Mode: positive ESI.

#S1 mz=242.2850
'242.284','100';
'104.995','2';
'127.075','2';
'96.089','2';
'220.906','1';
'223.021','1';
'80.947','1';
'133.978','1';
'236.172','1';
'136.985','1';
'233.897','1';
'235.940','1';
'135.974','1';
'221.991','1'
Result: Tentative composition C16H36N+. A better scan would help confirm this. RT 631 s.

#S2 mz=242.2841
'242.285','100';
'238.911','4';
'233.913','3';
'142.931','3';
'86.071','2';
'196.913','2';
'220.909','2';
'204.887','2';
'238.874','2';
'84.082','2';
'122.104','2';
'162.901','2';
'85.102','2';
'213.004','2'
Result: Tentative composition C16H36N+. RT 632 s.

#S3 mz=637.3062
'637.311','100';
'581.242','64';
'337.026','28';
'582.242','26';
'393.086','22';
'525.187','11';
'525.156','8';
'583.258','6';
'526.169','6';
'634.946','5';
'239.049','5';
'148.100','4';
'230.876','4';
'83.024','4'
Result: Losses from the precursor: C4H8 to 581.242. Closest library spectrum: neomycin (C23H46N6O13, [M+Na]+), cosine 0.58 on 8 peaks; too weak to name it. RT 632 s.

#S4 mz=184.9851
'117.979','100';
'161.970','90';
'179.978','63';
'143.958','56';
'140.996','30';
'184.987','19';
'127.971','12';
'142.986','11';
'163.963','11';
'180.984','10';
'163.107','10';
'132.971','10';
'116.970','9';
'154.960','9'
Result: Likely inorganic or metal-containing ion. (p = 0.80). RT 636 s.

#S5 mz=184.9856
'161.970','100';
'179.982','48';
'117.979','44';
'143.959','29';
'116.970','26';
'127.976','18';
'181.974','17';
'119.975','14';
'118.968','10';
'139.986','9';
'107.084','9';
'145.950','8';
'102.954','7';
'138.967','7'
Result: Likely inorganic or metal-containing ion. (p = 0.80). RT 637 s.

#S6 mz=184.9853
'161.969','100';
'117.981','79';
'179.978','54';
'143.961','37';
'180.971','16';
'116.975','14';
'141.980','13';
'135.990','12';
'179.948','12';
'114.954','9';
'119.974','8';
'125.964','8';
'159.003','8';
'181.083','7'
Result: Likely inorganic or metal-containing ion. (p = 0.80). RT 638 s.

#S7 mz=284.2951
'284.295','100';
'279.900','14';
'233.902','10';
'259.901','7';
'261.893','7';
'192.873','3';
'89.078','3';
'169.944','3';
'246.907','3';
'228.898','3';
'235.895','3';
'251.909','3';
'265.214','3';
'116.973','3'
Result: Tentative composition C18H38NO+. RT 647 s.

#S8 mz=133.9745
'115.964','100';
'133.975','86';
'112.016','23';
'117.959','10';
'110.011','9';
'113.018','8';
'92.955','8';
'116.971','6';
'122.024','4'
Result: Likely inorganic or metal-containing ion. (p = 0.80). RT 654 s.

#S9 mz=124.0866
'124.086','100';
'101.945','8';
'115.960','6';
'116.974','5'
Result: Tentative composition C6H10N3+. RT 658 s.

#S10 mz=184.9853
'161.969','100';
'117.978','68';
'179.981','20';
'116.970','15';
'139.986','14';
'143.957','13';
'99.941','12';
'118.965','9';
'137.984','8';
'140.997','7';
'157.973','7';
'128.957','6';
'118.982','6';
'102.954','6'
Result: Likely inorganic or metal-containing ion. (p = 0.80). RT 669 s.

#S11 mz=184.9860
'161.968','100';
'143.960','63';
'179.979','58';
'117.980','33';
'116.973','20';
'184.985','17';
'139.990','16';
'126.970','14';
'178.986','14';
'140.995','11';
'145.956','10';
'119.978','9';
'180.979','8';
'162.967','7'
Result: Likely inorganic or metal-containing ion. (p = 0.80). RT 669 s.

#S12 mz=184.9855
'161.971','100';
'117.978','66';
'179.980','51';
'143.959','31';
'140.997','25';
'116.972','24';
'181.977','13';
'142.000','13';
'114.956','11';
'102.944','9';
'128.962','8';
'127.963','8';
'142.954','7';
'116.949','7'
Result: Likely inorganic or metal-containing ion. (p = 0.80). RT 670 s.

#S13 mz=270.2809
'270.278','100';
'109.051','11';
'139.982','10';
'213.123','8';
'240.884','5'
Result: Tentative composition C17H36NO+. A better scan would help confirm this. RT 674 s.

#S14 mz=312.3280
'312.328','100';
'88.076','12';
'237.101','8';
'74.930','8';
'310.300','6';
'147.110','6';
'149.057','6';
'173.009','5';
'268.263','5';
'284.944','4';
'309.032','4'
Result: Tentative composition C20H42NO+. A better scan would help confirm this. RT 677 s.

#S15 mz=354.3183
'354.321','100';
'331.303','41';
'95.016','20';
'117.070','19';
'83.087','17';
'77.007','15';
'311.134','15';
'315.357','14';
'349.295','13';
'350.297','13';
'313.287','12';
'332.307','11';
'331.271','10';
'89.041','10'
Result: Unassigned. RT 679 s.

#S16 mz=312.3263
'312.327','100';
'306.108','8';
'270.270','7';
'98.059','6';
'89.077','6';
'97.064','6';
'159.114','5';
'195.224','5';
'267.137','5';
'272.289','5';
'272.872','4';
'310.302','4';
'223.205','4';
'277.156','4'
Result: Tentative composition C20H42NO+. A better scan would help confirm this. RT 679 s.

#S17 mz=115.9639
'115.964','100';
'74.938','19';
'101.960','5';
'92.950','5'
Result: Likely inorganic or metal-containing ion. (p = 0.80). RT 691 s.

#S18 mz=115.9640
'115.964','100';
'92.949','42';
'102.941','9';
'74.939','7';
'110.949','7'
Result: Probably not a sample metabolite as such: nickel adduct ion, NiC2H4NO+. (p = 0.58). RT 692 s.

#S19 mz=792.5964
'184.073','100' C5H15NO4P+;
'792.591','34' C46H83NO7P+ (precursor);
'185.077','4';
'790.573','4';
'125.001','4';
'652.544','3'
Result: Tentatively the lipid PC O-38:6 (C46H82NO7P, [M+H]+). A better scan would help confirm this. (p = 0.52). RT 696 s.

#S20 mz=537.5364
'282.280','100' C18H36NO+;
'537.538','63' C34H69N2O2+ (precursor);
'299.306','31' C18H39N2O+;
'283.281','20';
'281.304','8';
'300.308','7';
'311.906','5';
'284.296','5' C18H38NO+;
'211.207','5' C14H27O+;
'428.853','5';
'535.385','5';
'506.139','5';
'493.716','4';
'314.771','4'
Result: Tentative composition C34H69N2O2+. Class: Fatty Acyls. (p = 0.69). RT 701 s.
Ranked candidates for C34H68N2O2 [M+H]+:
  N-[2-(hexadecanoylamino)ethyl]hexadecanamide, CCCCCCCCCCCCCCCC(=O)NCCNC(=O)CCCCCCCCCCCCCCC (0.37)
  2-hexyl-N-[2-(2-hexyldecanoylamino)ethyl]decanamide, CCCCCCCCC(CCCCCC)C(=O)NCCNC(=O)C(CCCCCC)CCCCCCCC (0.03)
  none of these (0.60)

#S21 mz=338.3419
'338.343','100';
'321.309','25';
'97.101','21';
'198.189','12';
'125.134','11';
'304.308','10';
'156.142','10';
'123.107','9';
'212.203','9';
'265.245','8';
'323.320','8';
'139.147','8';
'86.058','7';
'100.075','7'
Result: Tentative composition C22H44NO+. RT 703 s.

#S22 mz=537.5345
'282.278','100' C18H36NO+;
'537.537','55' C34H69N2O2+ (precursor);
'281.294','22' C18H37N2+;
'299.307','17' C18H39N2O+;
'283.285','13';
'162.912','5';
'300.317','4';
'345.771','4';
'448.071','3'
Result: Tentatively N-[2-(hexadecanoylamino)ethyl]hexadecanamide, CCCCCCCCCCCCCCCC(=O)NCCNC(=O)CCCCCCCCCCCCCCC or a related isomer (C34H68N2O2, [M+H]+). A better scan would help confirm this. (p = 0.66). RT 703 s.
Ranked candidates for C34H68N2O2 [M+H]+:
  N-[2-(hexadecanoylamino)ethyl]hexadecanamide, CCCCCCCCCCCCCCCC(=O)NCCNC(=O)CCCCCCCCCCCCCCC (0.66)
  none of these (0.34)

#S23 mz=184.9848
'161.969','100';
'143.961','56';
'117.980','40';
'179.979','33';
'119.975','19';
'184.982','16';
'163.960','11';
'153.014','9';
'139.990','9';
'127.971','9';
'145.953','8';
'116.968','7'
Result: Likely inorganic or metal-containing ion. (p = 0.80). RT 704 s.

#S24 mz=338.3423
'338.340','100' C22H44NO+ (precursor);
'321.315','11' C22H41O+;
'303.305','7' C22H39+;
'95.086','4' C7H11+;
'163.149','3' C12H19+;
'97.064','3' C6H9O+;
'97.102','3' C7H13+;
'233.219','3';
'83.086','3' C6H11+;
'322.318','3';
'98.108','2';
'135.118','2' C10H15+;
'293.910','2';
'303.350','2'
Result: Likely the lipid FA 22:1 amide (C22H43NO, [M+H]+). (p = 0.75). RT 705 s.

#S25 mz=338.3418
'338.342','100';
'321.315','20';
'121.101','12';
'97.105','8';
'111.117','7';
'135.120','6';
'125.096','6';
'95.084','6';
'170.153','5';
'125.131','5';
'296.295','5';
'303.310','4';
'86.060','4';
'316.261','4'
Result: Tentatively the lipid FA 22:1 amide (C22H43NO, [M+H]+). RT 706 s.

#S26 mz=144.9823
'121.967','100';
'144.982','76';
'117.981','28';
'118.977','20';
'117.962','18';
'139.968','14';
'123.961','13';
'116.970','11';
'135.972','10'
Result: Tentative composition C2H7ClO3P+. A better scan would help confirm this. Much of the strong signal is not assigned to this ion. RT 710 s.

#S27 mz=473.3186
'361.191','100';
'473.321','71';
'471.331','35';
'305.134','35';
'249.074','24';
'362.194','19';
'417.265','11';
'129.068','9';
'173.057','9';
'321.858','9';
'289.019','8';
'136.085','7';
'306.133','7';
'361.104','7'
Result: Composition C29H46O3P+; not identified further. A better scan would help confirm this. RT 710 s.

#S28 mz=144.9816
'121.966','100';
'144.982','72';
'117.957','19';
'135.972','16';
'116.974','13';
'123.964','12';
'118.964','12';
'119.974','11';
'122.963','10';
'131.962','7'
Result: Tentative composition C2H7ClO3P+. A better scan would help confirm this. Much of the strong signal is not assigned to this ion. RT 711 s.

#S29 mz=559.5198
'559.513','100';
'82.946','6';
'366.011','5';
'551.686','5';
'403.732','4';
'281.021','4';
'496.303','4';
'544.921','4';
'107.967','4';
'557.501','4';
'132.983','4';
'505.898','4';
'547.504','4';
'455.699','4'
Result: Tentative composition C34H68N2NaO2+. Another ion of the same compound would help confirm this. RT 711 s.

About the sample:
Source: Mus musculus
Instrument: Bruker impact HD (Q-TOF)
Preparation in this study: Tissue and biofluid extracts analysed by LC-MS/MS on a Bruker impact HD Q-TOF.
Treatment: poly(I:C) (maternal immune stimulation)
Time: embryonic day 17.5
Material: urine
Project: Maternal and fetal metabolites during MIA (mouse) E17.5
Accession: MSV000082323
